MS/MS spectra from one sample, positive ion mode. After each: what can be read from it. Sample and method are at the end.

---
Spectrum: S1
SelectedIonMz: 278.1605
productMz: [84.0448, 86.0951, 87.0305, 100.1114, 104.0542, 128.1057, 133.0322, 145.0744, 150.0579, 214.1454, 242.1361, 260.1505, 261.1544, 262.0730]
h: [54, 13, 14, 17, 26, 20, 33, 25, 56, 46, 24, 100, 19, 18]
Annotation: Ion formula C12H24NO6+; adduct and structure open. A better scan would help confirm this. Retention time: 1.1 min.

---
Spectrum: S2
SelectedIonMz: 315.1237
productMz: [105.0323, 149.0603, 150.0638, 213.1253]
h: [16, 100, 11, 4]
ion: [null, "C9H9O2+ (*CCOC(=O)c1ccccc1)", null, null]
Annotation: Likely Diethylene glycol dibenzoate, O=C(OCCOCCOC(=O)c1ccccc1)c1ccccc1 (C18H18O5, [M+H]+). A better scan would help confirm this. Retention time: 1.2 min.
Chance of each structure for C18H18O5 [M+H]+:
  Diethylene glycol dibenzoate, O=C(OCCOCCOC(=O)c1ccccc1)c1ccccc1: 87%
  not listed: 13%

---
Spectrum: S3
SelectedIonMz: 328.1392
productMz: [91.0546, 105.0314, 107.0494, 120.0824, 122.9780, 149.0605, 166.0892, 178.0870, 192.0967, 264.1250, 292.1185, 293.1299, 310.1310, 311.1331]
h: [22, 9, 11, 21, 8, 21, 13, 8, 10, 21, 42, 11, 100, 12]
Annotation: Ion C15H22NO7+, likely [M+H]+ of C15H21NO7; structure open. Retention time: 1.2 min.

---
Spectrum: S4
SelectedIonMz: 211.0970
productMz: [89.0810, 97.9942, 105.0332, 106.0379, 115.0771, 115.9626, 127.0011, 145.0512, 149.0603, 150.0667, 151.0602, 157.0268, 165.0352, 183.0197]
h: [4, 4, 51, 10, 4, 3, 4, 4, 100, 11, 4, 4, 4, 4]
ion: [null, null, "C7H5O+ benzoyl", null, null, null, null, null, "C9H9O2+ (*CCOC(=O)c1ccccc1)", "C9H10O2+•", null, null, null, null]
Annotation: Likely 2-(2-Hydroxyethoxy)ethyl benzoate, O=C(OCCOCCO)c1ccccc1 (C11H14O4, [M+H]+). Likely class: Benzene and substituted derivatives. A better scan would help confirm this. Retention time: 1.2 min.
Chance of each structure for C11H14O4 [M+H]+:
  2-(2-Hydroxyethoxy)ethyl benzoate, O=C(OCCOCCO)c1ccccc1: 77%
  not listed: 23%

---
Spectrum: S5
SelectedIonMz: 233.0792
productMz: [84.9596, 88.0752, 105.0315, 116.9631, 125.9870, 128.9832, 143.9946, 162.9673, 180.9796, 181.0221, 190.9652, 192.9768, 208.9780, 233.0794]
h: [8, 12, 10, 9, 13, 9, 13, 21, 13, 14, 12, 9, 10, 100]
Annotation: Tentative composition C11H14NaO4+. This ion alone may not settle the call. Retention time: 1.2 min.

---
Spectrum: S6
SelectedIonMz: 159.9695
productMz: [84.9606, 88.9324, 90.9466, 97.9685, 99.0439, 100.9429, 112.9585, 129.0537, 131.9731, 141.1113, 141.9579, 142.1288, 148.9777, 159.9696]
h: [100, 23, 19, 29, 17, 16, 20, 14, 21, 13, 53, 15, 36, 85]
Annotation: Reads as inorganic or metal-containing ion. Retention time: 1.2 min.

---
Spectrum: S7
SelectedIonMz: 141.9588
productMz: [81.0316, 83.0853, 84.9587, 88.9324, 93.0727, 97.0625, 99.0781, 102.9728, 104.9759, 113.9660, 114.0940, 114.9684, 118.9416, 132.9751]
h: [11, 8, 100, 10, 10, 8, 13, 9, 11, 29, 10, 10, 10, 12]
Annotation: Reads as inorganic or metal-containing ion. Retention time: 1.2 min.

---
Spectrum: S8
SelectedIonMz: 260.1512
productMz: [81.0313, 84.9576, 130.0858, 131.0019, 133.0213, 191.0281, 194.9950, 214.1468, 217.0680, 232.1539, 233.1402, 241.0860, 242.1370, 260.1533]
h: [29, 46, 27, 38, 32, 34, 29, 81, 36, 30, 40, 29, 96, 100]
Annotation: Neutral losses: HCN to 233.1402. Retention time: 1.3 min.

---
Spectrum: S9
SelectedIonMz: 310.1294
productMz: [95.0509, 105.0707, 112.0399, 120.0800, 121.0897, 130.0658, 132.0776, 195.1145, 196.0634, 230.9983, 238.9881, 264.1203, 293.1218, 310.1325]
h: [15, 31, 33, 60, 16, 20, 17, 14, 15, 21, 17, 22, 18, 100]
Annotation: Neutral losses: C6H12O6 to 130.0658. Fragments with one fitting formula: 130.0658 C9H8N+, 120.0800 C8H10N+, 112.0399 C5H6NO2+, 105.0707 C8H9+. Commonly read as 130.0658 (indole methylene), 120.0800 (phenylalanine immonium), though other structures fit. Retention time: 1.4 min.

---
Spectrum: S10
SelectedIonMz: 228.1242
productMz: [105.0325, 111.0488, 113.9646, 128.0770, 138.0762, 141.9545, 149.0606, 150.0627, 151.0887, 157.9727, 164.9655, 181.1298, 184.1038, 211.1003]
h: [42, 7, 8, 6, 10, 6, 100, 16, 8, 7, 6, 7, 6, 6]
ion: ["C7H5O+", null, null, null, null, null, "C9H9O2+ loss of C2H9NO2", null, null, null, null, null, null, null]
Annotation: Ion formula C11H18NO4+; adduct and structure open. A better scan would help confirm this. Retention time: 1.4 min.

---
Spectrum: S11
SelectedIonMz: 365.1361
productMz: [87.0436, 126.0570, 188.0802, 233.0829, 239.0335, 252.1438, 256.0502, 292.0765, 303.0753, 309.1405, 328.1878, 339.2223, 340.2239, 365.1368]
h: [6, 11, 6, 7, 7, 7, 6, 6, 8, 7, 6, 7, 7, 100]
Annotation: Ion formula C20H22NaO5+; adduct and structure open. This ion alone may not settle the call. Retention time: 1.4 min.

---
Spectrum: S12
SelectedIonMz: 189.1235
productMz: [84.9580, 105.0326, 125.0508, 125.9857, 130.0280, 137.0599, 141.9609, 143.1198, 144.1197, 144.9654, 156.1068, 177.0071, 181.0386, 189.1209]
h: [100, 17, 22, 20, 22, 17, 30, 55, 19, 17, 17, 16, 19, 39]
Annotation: Tentative composition C8H17N2O3+. Some main peaks are unassigned, so the spectrum may be mixed. Retention time: 1.5 min.

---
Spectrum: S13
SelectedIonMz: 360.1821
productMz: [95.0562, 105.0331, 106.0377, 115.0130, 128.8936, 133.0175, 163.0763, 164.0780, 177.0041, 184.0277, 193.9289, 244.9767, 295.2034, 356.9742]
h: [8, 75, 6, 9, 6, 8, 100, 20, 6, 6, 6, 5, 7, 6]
ion: [null, "C7H5O+", null, null, null, null, "C10H11O2+", null, null, null, null, null, null, null]
Annotation: Ion formula C20H26NO5+; adduct and structure open. A better scan would help confirm this. Retention time: 1.5 min.

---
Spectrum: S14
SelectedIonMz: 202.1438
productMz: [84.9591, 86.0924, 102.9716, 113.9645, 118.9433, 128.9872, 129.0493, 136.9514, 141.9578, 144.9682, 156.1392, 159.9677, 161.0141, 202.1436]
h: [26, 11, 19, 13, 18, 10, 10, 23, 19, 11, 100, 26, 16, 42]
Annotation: Tentative composition C10H20NO3+. Some main peaks are unassigned, so the spectrum may be mixed. Retention time: 1.5 min.

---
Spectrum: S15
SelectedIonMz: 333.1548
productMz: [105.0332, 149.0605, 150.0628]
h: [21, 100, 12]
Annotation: Tentative composition C18H22NO5+. The selected precursor is its M+1 isotope peak. Retention time: 1.6 min.

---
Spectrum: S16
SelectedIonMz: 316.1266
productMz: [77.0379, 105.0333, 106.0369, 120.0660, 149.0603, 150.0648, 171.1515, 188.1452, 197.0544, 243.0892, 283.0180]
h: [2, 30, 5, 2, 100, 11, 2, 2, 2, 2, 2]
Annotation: Tentative composition C18H19O5+. The selected precursor is its M+1 isotope peak. Retention time: 1.6 min.

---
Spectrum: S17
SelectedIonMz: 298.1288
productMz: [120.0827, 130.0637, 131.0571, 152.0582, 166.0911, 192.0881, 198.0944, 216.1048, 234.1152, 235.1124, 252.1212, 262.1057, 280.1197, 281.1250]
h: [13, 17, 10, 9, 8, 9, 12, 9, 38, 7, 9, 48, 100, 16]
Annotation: Ion formula C14H20NO6+; adduct and structure open. A better scan would help confirm this. Retention time: 1.6 min.

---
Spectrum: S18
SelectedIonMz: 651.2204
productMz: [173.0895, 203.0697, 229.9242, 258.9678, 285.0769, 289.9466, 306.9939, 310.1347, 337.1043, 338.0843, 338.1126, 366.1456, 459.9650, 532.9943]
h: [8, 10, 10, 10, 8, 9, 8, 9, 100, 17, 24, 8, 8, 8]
ion: [null, "C12H11O3+", null, null, "C16H13O5+", null, null, null, "C18H18NaO5+", null, "C18H19NaO5+•", null, null, null]
Annotation: Likely Diethylene glycol dibenzoate, O=C(OCCOCCOC(=O)c1ccccc1)c1ccccc1 (C18H18O5, [2M+Na]+). This ion alone may not settle the call. Retention time: 1.6 min.

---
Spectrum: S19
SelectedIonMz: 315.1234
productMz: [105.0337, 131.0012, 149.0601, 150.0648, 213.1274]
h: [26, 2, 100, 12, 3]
ion: ["C7H5O+ benzoyl", null, "C9H9O2+ (*CCOC(=O)c1ccccc1)", null, null]
Annotation: Likely Diethylene glycol dibenzoate, O=C(OCCOCCOC(=O)c1ccccc1)c1ccccc1 (C18H18O5, [M+H]+). Retention time: 1.7 min.
Chance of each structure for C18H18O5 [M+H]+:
  Diethylene glycol dibenzoate, O=C(OCCOCCOC(=O)c1ccccc1)c1ccccc1: 84%
  not listed: 16%

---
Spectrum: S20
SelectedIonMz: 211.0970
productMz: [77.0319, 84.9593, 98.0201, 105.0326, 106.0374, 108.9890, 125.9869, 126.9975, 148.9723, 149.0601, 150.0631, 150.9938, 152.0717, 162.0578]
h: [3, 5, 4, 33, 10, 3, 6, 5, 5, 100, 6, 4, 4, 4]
ion: [null, null, null, "C7H5O+", null, null, null, null, null, "C9H9O2+ loss of C2H6O2", null, null, null, null]
Annotation: Ion C11H15O4+, likely [M+H]+ of C11H14O4; structure open. A better scan would help confirm this. Retention time: 1.8 min.
Chance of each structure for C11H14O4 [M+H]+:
  2-(2-Hydroxyethoxy)ethyl benzoate, O=C(OCCOCCO)c1ccccc1: 34%
  2-(methoxymethoxy)ethyl benzoate, COCOCCOC(=O)c1ccccc1: 13%
  not listed: 53%

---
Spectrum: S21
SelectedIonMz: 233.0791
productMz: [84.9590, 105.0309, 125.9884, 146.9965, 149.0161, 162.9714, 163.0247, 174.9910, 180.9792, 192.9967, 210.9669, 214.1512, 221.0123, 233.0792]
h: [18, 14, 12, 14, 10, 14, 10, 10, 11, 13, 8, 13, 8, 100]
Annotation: Tentative composition C11H14NaO4+. A better scan would help confirm this. Retention time: 1.8 min.

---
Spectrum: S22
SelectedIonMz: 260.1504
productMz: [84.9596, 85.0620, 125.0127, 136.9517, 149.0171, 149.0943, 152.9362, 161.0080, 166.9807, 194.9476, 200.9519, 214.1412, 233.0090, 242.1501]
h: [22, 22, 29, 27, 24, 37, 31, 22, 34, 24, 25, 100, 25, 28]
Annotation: Unknown. Retention time: 1.8 min.

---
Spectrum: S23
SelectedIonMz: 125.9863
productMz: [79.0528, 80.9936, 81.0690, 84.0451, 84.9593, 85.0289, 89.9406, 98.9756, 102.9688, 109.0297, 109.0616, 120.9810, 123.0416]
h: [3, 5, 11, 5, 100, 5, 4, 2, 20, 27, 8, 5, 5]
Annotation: Probably not a sample metabolite as such: calcium adduct ion, CaC3H4NO2+. Retention time: 1.8 min.

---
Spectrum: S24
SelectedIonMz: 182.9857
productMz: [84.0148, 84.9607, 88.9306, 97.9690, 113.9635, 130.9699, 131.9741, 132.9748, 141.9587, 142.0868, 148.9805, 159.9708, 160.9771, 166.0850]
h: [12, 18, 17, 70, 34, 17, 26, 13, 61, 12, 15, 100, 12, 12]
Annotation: Reads as inorganic or metal-containing ion. Retention time: 1.9 min.

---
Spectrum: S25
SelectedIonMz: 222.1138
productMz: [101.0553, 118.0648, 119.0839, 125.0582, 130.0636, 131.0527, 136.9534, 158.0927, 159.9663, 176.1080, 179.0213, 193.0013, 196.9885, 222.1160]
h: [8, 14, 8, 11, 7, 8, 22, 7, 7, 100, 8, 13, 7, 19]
ion: [null, "C8H8N+", null, null, null, null, null, null, null, "C11H14NO+ loss of CH2O2", null, null, null, null]
Annotation: Tentative composition C12H16NO3+. Retention time: 1.9 min.

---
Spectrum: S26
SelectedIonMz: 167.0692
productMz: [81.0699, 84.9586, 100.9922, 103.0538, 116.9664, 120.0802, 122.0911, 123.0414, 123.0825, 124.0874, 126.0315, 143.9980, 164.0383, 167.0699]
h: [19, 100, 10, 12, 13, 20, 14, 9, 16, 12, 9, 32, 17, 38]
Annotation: Neutral losses: CH2O2 + H2O to 103.0538. Fragments with one fitting formula: 103.0538 C8H7+, 81.0699 C6H9+. Retention time: 1.9 min.

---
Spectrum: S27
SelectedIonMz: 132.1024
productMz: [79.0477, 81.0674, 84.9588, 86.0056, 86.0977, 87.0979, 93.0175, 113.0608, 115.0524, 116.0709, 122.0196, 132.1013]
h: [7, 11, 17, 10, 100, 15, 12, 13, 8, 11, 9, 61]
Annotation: Ion formula C6H14NO2+; adduct and structure open. A better scan would help confirm this. Retention time: 2.0 min.

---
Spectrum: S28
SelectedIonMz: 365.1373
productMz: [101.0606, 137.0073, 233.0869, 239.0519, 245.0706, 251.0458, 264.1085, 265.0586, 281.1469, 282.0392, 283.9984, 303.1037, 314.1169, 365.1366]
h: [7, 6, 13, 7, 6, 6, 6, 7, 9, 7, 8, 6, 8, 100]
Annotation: Tentative composition C20H22NaO5+. A better scan would help confirm this. Retention time: 2.0 min.

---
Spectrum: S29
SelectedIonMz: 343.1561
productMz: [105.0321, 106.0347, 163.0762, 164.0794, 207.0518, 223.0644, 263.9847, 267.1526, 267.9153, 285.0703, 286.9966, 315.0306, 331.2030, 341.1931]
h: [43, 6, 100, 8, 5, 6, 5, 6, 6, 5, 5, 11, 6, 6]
ion: [null, null, "C10H11O2+", null, null, null, null, null, null, null, null, null, null, null]
Annotation: Tentatively Di(propylene glycol) dibenzoate, CC(COCC(C)OC(=O)c1ccccc1)OC(=O)c1ccccc1 (C20H22O5, [M+H]+). Retention time: 2.0 min.
Chance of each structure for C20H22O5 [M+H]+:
  Di(propylene glycol) dibenzoate, CC(COCC(C)OC(=O)c1ccccc1)OC(=O)c1ccccc1: 51%
  2-(2-benzoyloxypropoxy)propyl benzoate, CC(COC(=O)c1ccccc1)OCC(C)OC(=O)c1ccccc1: 7%
  3-(3-benzoyloxypropoxy)propyl benzoate, O=C(OCCCOCCCOC(=O)c1ccccc1)c1ccccc1: 5%
  not listed: 37%

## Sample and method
Sample origin: Homo sapiens
Mass spectrometer: maXis
Study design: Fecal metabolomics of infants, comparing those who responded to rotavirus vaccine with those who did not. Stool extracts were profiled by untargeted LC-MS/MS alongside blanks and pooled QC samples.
This injection: clinical group: rotavirus vaccine responder; treatment: antibiotic use: <1 month; extract: 90% ethanol; material: stool; cesarean delivery: No
Title: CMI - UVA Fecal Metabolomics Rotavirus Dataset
